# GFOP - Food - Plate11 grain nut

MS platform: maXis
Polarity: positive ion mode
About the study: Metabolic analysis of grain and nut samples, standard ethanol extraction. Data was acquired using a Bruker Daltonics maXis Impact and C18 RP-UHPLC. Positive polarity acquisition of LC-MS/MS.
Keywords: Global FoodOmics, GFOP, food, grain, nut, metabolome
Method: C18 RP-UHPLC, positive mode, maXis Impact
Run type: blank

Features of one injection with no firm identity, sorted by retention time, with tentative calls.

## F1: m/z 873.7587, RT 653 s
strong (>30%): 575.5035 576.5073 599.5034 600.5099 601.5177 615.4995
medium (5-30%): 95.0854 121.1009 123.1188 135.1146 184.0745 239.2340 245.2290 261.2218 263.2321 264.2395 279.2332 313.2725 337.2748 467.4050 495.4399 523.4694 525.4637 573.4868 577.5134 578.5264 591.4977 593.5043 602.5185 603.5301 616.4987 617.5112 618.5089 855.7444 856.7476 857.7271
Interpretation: No annotation.

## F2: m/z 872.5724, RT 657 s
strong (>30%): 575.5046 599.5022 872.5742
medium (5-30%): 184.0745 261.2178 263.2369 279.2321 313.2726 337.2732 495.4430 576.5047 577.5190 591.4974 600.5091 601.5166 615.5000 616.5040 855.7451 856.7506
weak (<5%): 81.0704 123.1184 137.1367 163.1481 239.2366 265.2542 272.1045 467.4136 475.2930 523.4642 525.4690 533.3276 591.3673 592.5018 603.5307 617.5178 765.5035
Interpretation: No annotation.

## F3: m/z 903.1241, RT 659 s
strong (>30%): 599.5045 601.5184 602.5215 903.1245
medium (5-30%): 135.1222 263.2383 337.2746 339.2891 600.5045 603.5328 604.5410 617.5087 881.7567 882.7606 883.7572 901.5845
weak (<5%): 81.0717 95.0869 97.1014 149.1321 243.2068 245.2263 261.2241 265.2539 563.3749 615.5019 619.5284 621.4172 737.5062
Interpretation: Unassigned.

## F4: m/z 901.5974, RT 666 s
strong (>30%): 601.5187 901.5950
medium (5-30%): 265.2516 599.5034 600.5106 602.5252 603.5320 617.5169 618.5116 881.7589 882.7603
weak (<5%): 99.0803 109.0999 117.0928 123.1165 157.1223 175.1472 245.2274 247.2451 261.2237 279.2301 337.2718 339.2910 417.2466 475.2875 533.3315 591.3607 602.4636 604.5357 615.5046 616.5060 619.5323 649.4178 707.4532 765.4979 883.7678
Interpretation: Unassigned.

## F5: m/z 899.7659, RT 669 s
strong (>30%): 599.5030 [C39H67O4+] 601.5198 [C39H69O4+] 602.5239 617.5151 [C39H69O5+]
medium (5-30%): 109.1017 [C8H13+] 121.1018 [C9H13+] 149.1321 [C11H17+] 163.1501 261.2202 263.2355 265.2518 [C18H33O+] 279.2321 [C18H31O2+] 337.2729 [C21H37O3+] 339.2911 [C21H39O3+] 475.2896 600.5091 603.5276 615.5007 [C39H67O5+] 618.5173 619.5290 [C39H71O5+] 881.7593 [C57H101O6+ (loss of H2O)] 882.7636 [C57H102O6+•] 883.7697 895.7277 896.7441 897.7487
weak (<5%): 113.0831 117.0915 [C6H13O2+] 179.1772 264.2427 277.2142 527.4864 543.4894 616.5060 707.4432
Interpretation: Tentative composition C57H103O7+.
